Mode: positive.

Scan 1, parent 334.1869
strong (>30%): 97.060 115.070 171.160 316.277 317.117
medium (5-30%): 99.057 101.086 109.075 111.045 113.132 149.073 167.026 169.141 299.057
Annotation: Small ions: 113.132 C8H17+, 99.057 C4H7N2O+. No formula scored well. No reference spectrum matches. Elutes at 0.1 min.

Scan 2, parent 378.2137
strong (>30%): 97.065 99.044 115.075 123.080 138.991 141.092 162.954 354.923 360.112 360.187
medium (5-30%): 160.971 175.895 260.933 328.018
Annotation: Best ion formula, uncertain: C17H32NO8+. A better scan would help confirm this. Elutes at 0.1 min.
Fragment ions: 97.065: C6H9O+ | 99.044: C5H7O2+ | 115.075: C6H11O2+ | 123.080: C8H11O+ | 141.092: C8H13O2+ | 160.971: C4HO7+

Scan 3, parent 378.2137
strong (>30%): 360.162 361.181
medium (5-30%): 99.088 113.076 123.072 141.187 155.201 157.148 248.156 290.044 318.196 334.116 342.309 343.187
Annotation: Best ion formula, uncertain: C17H32NO8+. A better scan would help confirm this. Elutes at 0.1 min.

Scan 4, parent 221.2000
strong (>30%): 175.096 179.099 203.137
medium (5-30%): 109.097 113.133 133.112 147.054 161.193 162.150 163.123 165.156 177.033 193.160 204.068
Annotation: Small ions: 162.150 C8H20NO2+, 113.133 C8H17+. No formula scored well. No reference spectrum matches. Elutes at 0.2 min.

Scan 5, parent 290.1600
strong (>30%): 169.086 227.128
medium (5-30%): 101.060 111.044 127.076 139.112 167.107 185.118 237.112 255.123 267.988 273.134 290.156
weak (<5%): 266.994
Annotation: C13H24NO6+; most likely C13H20O6 as [M+NH4]+. No structure assigned. Elutes at 0.2 min.
Fragment ions: 101.060: C5H9O2+ | 111.044: C6H7O2+ | 127.076: C7H11O2+ | 139.112: C9H15O+ | 167.107: C10H15O2+ | 169.086: C9H13O3+ | 185.118: C10H17O3+ | 227.128: C12H19O4+ (CH5NO2 lost) | 237.112: C13H17O4+ (2 H2O + NH3 lost) | 255.123: C13H19O5+ (H2O + NH3 lost) | 273.134: C13H21O6+ (NH3 lost)
Possible structures for C13H20O6 [M+NH4]+ (probability): 6,8-dioxotridecanedioic acid, O=C(O)CCCCC(=O)CC(=O)CCCCC(=O)O: 0.05 | CCC1CC(=O)OC(C)CC(=O)OC(C)CC(=O)O1: 0.03 | CC(C)(CC(=O)CC(=O)CC(C)(C)C(=O)O)C(=O)O (in silico): 0.03 | not listed: 0.89

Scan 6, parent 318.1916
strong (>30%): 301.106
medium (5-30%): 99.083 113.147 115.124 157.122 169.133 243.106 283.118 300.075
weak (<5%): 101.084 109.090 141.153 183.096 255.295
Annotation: Ion formula C15H28NO6+; adduct and structure open. A better scan would help confirm this. Some main peaks are unassigned, so the spectrum may be mixed. Elutes at 0.3 min.

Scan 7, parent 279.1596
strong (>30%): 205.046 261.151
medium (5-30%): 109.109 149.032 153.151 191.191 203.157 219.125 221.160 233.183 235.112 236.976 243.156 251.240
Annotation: Best ion formula, uncertain: C16H23O4+. Elutes at 0.3 min.

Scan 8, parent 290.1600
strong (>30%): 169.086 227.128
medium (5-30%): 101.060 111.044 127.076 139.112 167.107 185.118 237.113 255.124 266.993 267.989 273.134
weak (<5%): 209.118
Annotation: C13H24NO6+; most likely C13H20O6 as [M+NH4]+. No structure assigned. Elutes at 0.4 min.
Fragment ions: 101.060: C5H9O2+ | 111.044: C6H7O2+ | 127.076: C7H11O2+ | 139.112: C9H15O+ | 167.107: C10H15O2+ | 169.086: C9H13O3+ | 185.118: C10H17O3+ | 209.118: C12H17O3+ (CH7NO3 lost) | 227.128: C12H19O4+ (CH5NO2 lost) | 237.113: C13H17O4+ (2 H2O + NH3 lost) | 255.124: C13H19O5+ (H2O + NH3 lost) | 273.134: C13H21O6+ (NH3 lost)
Possible structures for C13H20O6 [M+NH4]+ (probability): 6,8-dioxotridecanedioic acid, O=C(O)CCCCC(=O)CC(=O)CCCCC(=O)O: 0.05 | CCC1CC(=O)OC(C)CC(=O)OC(C)CC(=O)O1: 0.03 | CC(C)(CC(=O)CC(=O)CC(C)(C)C(=O)O)C(=O)O (in silico): 0.03 | not listed: 0.89

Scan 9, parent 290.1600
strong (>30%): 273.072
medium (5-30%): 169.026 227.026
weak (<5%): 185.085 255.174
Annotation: Ion formula C13H24NO6+; adduct and structure open. A better scan would help confirm this. Some main peaks are unassigned, so the spectrum may be mixed. Elutes at 0.4 min.

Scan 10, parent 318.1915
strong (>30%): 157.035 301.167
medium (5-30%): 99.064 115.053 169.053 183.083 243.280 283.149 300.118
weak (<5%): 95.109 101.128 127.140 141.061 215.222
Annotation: C15H28NO6+; most likely C15H24O6 as [M+NH4]+. No structure assigned. A better scan would help confirm this. Elutes at 0.7 min.
Fragment ions: 115.053: C9H7+ | 301.167: C15H25O6+ (NH3 lost)

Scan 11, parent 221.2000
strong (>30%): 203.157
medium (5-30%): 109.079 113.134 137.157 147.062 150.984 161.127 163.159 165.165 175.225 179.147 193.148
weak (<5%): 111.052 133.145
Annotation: Small ions: 113.134 C8H17+. No formula scored well. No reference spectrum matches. Elutes at 0.7 min.

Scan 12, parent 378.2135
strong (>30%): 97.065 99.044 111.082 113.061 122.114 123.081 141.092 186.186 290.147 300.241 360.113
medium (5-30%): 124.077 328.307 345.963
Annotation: Ion formula C17H32NO8+; adduct and structure open. A better scan would help confirm this. Elutes at 0.7 min.
Fragment ions: 97.065: C6H9O+ | 99.044: C5H7O2+ | 111.082: C7H11O+ | 113.061: C6H9O2+ | 123.081: C8H11O+ | 141.092: C8H13O2+ | 186.186: C11H24NO+

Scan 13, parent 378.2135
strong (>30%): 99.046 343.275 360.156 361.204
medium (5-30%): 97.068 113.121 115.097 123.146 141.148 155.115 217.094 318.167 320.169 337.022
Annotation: Ion formula C17H32NO8+; adduct and structure open. A better scan would help confirm this. Elutes at 0.8 min.

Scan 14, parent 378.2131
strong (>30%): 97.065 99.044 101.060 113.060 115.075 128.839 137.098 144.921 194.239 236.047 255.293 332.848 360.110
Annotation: C17H32NO8+; most likely C17H28O8 as [M+NH4]+. No structure assigned. A better scan would help confirm this. Elutes at 0.9 min.
Fragment ions: 97.065: C6H9O+ | 99.044: C5H7O2+ | 101.060: C5H9O2+ | 113.060: C6H9O2+ | 115.075: C6H11O2+ | 137.098: C9H13O+
Possible structures for C17H28O8 [M+NH4]+ (probability): C(OCC(COCC1CO1)(COCC1CO1)COCC1CO1)C1CO1: 0.34 | CCC(=O)OCC(COC(=O)CC)(COC(=O)CC)COC(=O)CC: 0.05 | not listed: 0.61

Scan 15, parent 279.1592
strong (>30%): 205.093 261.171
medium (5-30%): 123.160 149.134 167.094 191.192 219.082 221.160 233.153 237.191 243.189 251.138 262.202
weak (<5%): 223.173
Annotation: Neutral losses: CH2O2 to 233.153. Small ions: 149.134 C11H17+. No formula scored well. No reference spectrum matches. Elutes at 1.0 min.

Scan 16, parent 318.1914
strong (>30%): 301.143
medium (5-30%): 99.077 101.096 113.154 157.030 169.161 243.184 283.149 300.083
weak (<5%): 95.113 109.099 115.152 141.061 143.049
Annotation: Ion formula C15H28NO6+; adduct and structure open. A better scan would help confirm this. Some main peaks are unassigned, so the spectrum may be mixed. Elutes at 1.1 min.

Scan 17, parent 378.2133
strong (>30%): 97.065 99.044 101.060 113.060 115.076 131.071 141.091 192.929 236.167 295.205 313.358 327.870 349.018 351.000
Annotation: Best ion formula, uncertain: C17H32NO8+. The call may need more than this one scan. Elutes at 1.1 min.
Fragment ions: 97.065: C6H9O+ | 99.044: C5H7O2+ | 101.060: C5H9O2+ | 113.060: C6H9O2+ | 115.076: C6H11O2+ | 131.071: C6H11O3+ | 141.091: C8H13O2+

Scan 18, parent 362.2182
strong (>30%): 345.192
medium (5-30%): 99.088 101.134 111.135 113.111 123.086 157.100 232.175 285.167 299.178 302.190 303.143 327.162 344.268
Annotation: C17H32NO7+; most likely C17H28O7 as [M+NH4]+. No structure assigned. A better scan would help confirm this. Elutes at 1.2 min.
Fragment ions: 303.143: C14H23O7+ (C3H9N lost) | 345.192: C17H29O7+ (NH3 lost)

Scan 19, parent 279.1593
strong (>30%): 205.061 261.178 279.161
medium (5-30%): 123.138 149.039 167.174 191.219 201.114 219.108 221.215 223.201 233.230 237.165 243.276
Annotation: Ion formula C16H23O4+; adduct and structure open. A better scan would help confirm this. Some main peaks are unassigned, so the spectrum may be mixed. Elutes at 1.2 min.

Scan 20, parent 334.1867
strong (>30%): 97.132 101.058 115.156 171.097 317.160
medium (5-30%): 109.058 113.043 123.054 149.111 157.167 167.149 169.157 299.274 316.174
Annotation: Neutral losses: NH3 to 317.160. No formula scored well. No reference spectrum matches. Elutes at 1.3 min.

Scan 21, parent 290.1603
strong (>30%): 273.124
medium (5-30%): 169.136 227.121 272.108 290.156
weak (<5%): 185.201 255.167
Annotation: Ion formula C13H24NO6+; adduct and structure open. A better scan would help confirm this. Some main peaks are unassigned, so the spectrum may be mixed. Elutes at 1.3 min.

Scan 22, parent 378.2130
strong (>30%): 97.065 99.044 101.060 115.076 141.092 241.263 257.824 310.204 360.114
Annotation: Best ion formula, uncertain: C17H32NO8+. A better scan would help confirm this. Elutes at 1.4 min.
Fragment ions: 97.065: C6H9O+ | 99.044: C5H7O2+ | 101.060: C5H9O2+ | 115.076: C6H11O2+ | 141.092: C8H13O2+

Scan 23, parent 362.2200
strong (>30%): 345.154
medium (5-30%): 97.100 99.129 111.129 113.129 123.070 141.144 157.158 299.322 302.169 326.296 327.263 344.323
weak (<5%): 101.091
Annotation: Best ion formula, uncertain: C17H32NO7+. A better scan would help confirm this. Some main peaks are unassigned, so the spectrum may be mixed. Elutes at 1.4 min.

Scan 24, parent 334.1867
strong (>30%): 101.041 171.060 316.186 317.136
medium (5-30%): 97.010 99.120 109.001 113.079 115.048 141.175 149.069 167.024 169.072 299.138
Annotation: Best ion formula, uncertain: C15H28NO7+. A better scan would help confirm this. Some main peaks are unassigned, so the spectrum may be mixed. Elutes at 1.5 min.

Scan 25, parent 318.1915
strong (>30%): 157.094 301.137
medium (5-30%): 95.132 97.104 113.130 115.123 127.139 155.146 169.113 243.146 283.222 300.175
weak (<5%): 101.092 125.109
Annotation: Ion formula C15H28NO6+; adduct and structure open. A better scan would help confirm this. Some main peaks are unassigned, so the spectrum may be mixed. Elutes at 1.5 min.

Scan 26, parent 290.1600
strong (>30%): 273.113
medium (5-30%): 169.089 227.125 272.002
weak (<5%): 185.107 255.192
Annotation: Ion formula C13H24NO6+; adduct and structure open. A better scan would help confirm this. Some main peaks are unassigned, so the spectrum may be mixed. Elutes at 1.6 min.

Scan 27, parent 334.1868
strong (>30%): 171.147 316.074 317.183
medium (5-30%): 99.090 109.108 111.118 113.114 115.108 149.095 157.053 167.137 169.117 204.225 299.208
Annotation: Best ion formula, uncertain: C15H28NO7+. A better scan would help confirm this. Elutes at 1.7 min.

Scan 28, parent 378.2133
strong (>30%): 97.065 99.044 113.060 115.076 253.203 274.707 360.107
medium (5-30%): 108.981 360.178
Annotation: Best ion formula, uncertain: C17H32NO8+. A better scan would help confirm this. Elutes at 1.7 min.
Fragment ions: 97.065: C6H9O+ | 99.044: C5H7O2+ | 113.060: C6H9O2+ | 115.076: C6H11O2+

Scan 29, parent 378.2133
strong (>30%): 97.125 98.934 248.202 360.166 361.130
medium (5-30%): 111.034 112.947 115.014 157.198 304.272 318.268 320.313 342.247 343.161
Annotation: Best ion formula, uncertain: C17H32NO8+. A better scan would help confirm this. Elutes at 1.7 min.

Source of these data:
Instrument: LTQ Velos ETD
Sample: run type: blank; method: lipidomics LC-MS/MS positive mode
Dataset: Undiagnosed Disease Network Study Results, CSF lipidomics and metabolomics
